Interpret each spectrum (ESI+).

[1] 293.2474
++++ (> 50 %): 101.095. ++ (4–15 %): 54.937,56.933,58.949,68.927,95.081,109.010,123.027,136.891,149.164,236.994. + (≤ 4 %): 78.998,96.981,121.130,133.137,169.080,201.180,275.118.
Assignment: Ion formula probably C19H33O2+. Retention time: 33 s.
Fragment ions: m/z 101.095 C6H13O+

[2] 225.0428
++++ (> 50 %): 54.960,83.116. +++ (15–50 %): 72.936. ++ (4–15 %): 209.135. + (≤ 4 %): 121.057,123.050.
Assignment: Reads as inorganic or metal-containing ion. Retention time: 33 s.

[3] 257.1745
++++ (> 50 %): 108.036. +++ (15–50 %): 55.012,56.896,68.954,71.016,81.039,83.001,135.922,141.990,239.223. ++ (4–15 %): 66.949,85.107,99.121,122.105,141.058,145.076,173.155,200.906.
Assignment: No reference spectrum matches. No formula scored well. Retention time: 33 s.

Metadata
Species: Homo sapiens
Acquired on: Orbitrap Eclipse
Method: MS/MS in quadrupole linear ion trap
Material: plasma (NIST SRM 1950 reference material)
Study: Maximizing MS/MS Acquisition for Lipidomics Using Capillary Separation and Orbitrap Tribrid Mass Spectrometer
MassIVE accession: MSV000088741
